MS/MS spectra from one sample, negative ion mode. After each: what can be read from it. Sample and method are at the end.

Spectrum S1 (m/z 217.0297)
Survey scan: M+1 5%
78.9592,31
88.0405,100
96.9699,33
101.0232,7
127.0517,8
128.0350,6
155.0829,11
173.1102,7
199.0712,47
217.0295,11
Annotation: Ion formula C5H12O7P-; adduct and structure open. What was isolated is the M+2 isotope of that ion. Observed at 8.8 min. Energy setting: 57.

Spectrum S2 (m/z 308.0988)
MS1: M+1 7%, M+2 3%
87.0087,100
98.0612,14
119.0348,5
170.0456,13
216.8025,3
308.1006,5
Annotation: Main product ions: 170.0456 C7H8NO4-, 119.0348 C4H7O4-, 98.0612 C5H8NO-, 87.0087 C3H3O3-. Likely N-acetylneuraminate, CC(=O)NC1C(O)CC(O)(C(=O)O)OC1C(O)C(O)CO (C11H19NO9, [M-H]-). Observed at 8.8 min. Energy setting: 57.
Possible structures for C11H19NO9 [M-H]- (probability): N-acetylneuraminate, CC(=O)NC1C(O)CC(O)(C(=O)O)OC1C(O)C(O)CO (0.80) | Aceneuramic acid, CC(=O)NC(C(O)CC(=O)C(=O)O)C(O)C(O)C(O)CO (0.08) | none of these (0.12)

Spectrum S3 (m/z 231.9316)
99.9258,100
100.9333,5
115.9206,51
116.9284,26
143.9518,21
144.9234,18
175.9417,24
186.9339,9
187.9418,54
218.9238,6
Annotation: Reads as inorganic or metal-containing ion. Observed at 8.9 min. Energy setting: 57.

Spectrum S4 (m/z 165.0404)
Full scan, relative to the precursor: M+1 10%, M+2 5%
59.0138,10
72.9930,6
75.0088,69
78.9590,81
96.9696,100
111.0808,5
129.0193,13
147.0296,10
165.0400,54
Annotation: Precursor loses 2 H2O to 129.0193. Peaks explained: 147.0296 C5H7O5-, 129.0193 C5H5O4-, 75.0088 C2H3O3-, 59.0138 C2H3O2-. Ion formula C5H9O6-; adduct and structure open. Much of the strong signal is not assigned to this ion. Observed at 8.9 min. Energy setting: 57.

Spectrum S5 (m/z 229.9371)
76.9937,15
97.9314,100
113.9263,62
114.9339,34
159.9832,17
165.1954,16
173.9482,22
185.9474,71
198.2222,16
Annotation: Reads as inorganic or metal-containing ion. Observed at 8.9 min. Energy setting: 57.

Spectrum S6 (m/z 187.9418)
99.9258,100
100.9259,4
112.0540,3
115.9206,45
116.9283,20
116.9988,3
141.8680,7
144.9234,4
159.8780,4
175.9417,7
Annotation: Reads as inorganic or metal-containing ion. Observed at 8.9 min. Energy setting: 57.

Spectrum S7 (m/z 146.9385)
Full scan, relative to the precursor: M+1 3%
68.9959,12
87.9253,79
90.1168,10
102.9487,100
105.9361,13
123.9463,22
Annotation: Reads as inorganic or metal-containing ion. Observed at 8.9 min. Energy setting: 57.

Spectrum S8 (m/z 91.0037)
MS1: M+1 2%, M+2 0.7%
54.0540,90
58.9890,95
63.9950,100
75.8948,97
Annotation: Ion formula probably C2H3O4-. Much of the strong signal is not assigned to this ion. Observed at 8.9 min. Energy setting: 57.

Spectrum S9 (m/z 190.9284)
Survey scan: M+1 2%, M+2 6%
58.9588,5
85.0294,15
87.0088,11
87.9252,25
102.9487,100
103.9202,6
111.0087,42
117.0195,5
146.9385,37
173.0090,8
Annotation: Reads as inorganic or metal-containing ion. Observed at 8.9 min. Energy setting: 57.

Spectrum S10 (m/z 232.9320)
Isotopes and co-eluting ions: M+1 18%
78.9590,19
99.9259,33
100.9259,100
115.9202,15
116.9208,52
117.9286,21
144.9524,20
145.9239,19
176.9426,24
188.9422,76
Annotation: Reads as inorganic or metal-containing ion. Observed at 8.9 min. Energy setting: 57.

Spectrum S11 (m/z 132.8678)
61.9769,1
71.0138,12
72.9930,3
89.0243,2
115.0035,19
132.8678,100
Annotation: No confident match or formula. Observed at 8.9 min. Energy setting: 57.

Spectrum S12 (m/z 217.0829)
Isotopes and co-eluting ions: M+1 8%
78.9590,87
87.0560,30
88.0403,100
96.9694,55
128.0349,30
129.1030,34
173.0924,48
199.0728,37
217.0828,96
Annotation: Precursor loses H2O to 199.0728, CO2 to 173.0924, C5H7NO3 to 88.0403. Assigned ions: 199.0728 C8H11N2O4-, 173.0924 C7H13N2O3-, 88.0403 C3H6NO2-. [M-H]- of C8H14N2O5; probably Alanine glutamate, CC(N)C(=O)NC(CCC(=O)O)C(=O)O or a near isomer. Likely class: Carboxylic acids and derivatives. Observed at 9.0 min. Energy setting: 57.
Possible structures for C8H14N2O5 [M-H]- (probability): Alanine glutamate, CC(N)C(=O)NC(CCC(=O)O)C(=O)O (0.82) | none of these (0.18)

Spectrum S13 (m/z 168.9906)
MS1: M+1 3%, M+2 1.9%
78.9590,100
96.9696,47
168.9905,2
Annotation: Assigned ions: 96.9696 H2O4P-, 78.9590 O3P-. Likely Glyceraldehyde 3-phosphate, O=CC(O)COP(=O)(O)O (C3H7O6P, [M-H]-). Observed at 9.0 min. Energy setting: 57.
Possible structures for C3H7O6P [M-H]- (probability): Glyceraldehyde 3-phosphate, O=CC(O)COP(=O)(O)O (0.71) | none of these (0.29)

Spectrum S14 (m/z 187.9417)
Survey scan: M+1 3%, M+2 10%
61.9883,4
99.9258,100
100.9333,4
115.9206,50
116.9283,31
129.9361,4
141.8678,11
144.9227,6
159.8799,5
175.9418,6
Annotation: Reads as inorganic or metal-containing ion. Observed at 9.0 min. Energy setting: 57.

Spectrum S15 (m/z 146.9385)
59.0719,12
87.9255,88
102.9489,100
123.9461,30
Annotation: Likely iron adduct ion: FeC2H3O4-. Observed at 9.0 min. Energy setting: 57.

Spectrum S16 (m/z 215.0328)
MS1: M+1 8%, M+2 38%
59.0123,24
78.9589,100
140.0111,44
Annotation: Ion formula probably C5H12O7P-. Observed at 9.0 min. Energy setting: 57.
Possible structures for C5H13O7P [M-H]- (probability): 2-C-Methylerythritol 4-phosphate, CC(O)(CO)C(O)COP(=O)(O)O (0.11) | none of these (0.89)

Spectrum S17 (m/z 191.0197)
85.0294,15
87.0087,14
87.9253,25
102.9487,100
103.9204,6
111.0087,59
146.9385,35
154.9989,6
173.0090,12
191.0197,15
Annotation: Peaks explained: 111.0087 C5H3O3-, 85.0294 C4H5O2-. Ion C6H7O7-, likely [M-H]- of C6H8O7; structure open. Much of the strong signal is not assigned to this ion. The spectrum may be mixed. Observed at 9.0 min. Energy setting: 57.

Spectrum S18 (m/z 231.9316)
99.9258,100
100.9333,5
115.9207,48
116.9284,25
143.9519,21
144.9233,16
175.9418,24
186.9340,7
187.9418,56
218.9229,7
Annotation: Reads as inorganic or metal-containing ion. Observed at 9.0 min. Energy setting: 57.

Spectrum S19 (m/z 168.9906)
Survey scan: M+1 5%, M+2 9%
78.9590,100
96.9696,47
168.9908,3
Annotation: Assigned ions: 96.9696 H2O4P-, 78.9590 O3P-. Tentatively Glyceraldehyde 3-phosphate, O=CC(O)COP(=O)(O)O (C3H7O6P, [M-H]-). Observed at 9.0 min. Energy setting: 57.
Possible structures for C3H7O6P [M-H]- (probability): Glyceraldehyde 3-phosphate, O=CC(O)COP(=O)(O)O (0.61) | none of these (0.39)

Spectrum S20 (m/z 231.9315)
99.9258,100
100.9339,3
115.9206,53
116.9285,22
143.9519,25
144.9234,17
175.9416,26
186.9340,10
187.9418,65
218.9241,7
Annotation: Reads as inorganic or metal-containing ion. Observed at 9.1 min. Energy setting: 57.

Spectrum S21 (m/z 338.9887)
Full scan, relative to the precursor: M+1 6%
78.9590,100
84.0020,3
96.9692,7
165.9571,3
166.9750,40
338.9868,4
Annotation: Fragments: 166.9750 C3H4O6P-, 78.9590 O3P-. Ion C6H13O12P2-, likely [M-H]- of C6H14O12P2; structure open. Likely class: Organooxygen compounds. Observed at 9.1 min. Energy setting: 57.
Possible structures for C6H14O12P2 [M-H]- (probability): 1,6-di-O-phosphono-fructose, O=C(COP(=O)(O)O)C(O)C(O)C(O)COP(=O)(O)O (0.11) | Fosfructose, O=P(O)(O)OCC1OC(O)(COP(=O)(O)O)C(O)C1O (0.08) | Fructose 2,6-bisphosphate, O=P(O)(O)OCC1OC(CO)(OP(=O)(O)O)C(O)C1O (0.05) | Glucose-1,6-diphosphate, O=P(O)(O)OCC1OC(OP(=O)(O)O)C(O)C(O)C1O (0.04) | none of these (0.72)

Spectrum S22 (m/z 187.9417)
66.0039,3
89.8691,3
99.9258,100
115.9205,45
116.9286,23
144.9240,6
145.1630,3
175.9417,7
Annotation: Reads as inorganic or metal-containing ion. Observed at 9.1 min. Energy setting: 57.

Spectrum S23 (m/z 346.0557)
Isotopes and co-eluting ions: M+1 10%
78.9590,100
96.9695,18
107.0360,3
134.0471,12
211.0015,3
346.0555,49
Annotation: Fragments: 134.0471 C5H4N5-, 96.9695 H2O4P-, 78.9590 O3P-. Likely adenosine 5'-monophosphate, Nc1ncnc2c1ncn2C1OC(COP(=O)(O)O)C(O)C1O (C10H14N5O7P, [M-H]-). Observed at 9.1 min. Energy setting: 57.
Possible structures for C10H14N5O7P [M-H]- (probability): adenosine 5'-monophosphate, Nc1ncnc2c1ncn2C1OC(COP(=O)(O)O)C(O)C1O (0.86) | none of these (0.14)

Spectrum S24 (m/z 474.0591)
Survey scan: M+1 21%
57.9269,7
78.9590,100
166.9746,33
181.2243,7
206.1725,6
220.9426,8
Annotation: Reads as inorganic or metal-containing ion. Observed at 9.1 min. Energy setting: 57.

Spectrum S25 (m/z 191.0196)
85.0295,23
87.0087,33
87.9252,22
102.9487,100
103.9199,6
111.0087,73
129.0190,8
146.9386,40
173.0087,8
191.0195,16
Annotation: Fragment formulas: 111.0087 C5H3O3-, 87.0087 C3H3O3-. Ion C6H7O7-, likely [M-H]- of C6H8O7; structure open. Much of the strong signal is not assigned to this ion. The spectrum may be mixed. Observed at 9.1 min. Energy setting: 57.

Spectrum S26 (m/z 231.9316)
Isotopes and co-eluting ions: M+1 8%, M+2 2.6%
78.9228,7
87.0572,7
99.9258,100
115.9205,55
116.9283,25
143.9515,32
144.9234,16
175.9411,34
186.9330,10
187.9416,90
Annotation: Reads as inorganic or metal-containing ion. Observed at 9.1 min. Energy setting: 57.

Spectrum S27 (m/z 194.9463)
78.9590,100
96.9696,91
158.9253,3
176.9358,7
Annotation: Reads as inorganic or metal-containing ion. Observed at 9.1 min. Energy setting: 57.

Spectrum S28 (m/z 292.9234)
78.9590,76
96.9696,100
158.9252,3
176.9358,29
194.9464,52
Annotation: Reads as inorganic or metal-containing ion. Observed at 9.1 min. Energy setting: 57.

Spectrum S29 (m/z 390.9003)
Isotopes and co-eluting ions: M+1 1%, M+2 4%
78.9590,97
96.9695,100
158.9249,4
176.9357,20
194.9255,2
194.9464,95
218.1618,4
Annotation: Reads as inorganic or metal-containing ion. Observed at 9.1 min. Energy setting: 57.

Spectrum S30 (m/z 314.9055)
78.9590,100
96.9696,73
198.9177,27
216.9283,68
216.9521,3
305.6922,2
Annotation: Reads as inorganic or metal-containing ion. Observed at 9.2 min. Energy setting: 57.

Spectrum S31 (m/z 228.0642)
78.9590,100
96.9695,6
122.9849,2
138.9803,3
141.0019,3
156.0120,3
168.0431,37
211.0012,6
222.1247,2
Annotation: Precursor loses C2H4O2 to 168.0431. Fragments: 168.0431 C4H11NO4P-, 78.9590 O3P-. Likely Phosphocholine, C[N+](C)(C)CCOP(=O)([O-])O (C5H14NO4P, [M+HCOO]-). Observed at 9.2 min. Energy setting: 57.
Possible structures (probability): Phosphocholine, C[N+](C)(C)CCOP(=O)([O-])O as [M+HCOO]- (0.87) | Demanyl phosphate, CN(C)CCOP(=O)(O)O as [M+CH3COO]- (0.03) | none of these (0.10)

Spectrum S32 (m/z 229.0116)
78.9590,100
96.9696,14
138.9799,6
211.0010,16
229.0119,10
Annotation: Precursor loses H2O to 211.0010, C5H8O4 to 96.9696. Fragments: 211.0010 C5H8O7P-, 78.9590 O3P-. Tentatively Ribose-5-phosphate, O=CC(O)C(O)C(O)COP(=O)(O)O (C5H11O8P, [M-H]-). Observed at 9.2 min. Energy setting: 57.
Possible structures for C5H11O8P [M-H]- (probability): Ribose-5-phosphate, O=CC(O)C(O)C(O)COP(=O)(O)O (0.54) | Ribose 5-phosphate, O=P(O)(O)OCC1OC(O)C(O)C1O (0.08) | ribose 1-phosphate, O=P(O)(O)OC1OC(CO)C(O)C1O (0.06) | none of these (0.32)

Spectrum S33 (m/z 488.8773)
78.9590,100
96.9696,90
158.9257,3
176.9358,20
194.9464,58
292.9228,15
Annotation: Reads as inorganic or metal-containing ion. Observed at 9.2 min. Energy setting: 57.

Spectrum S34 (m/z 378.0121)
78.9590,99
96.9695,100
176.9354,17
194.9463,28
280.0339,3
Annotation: Reads as inorganic or metal-containing ion. Observed at 9.2 min. Energy setting: 57.

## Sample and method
Sample origin: Homo sapiens; Rickettsia parkeri
Mass spectrometer: Thermo Q Exactive HF hybrid Orbitrap
Material: A549 cells
Strain: A549
Treatment: Rickettsia parkeri infection
Time: 4 days
Sample: genotype: Rickettsia parkeri & human
Study: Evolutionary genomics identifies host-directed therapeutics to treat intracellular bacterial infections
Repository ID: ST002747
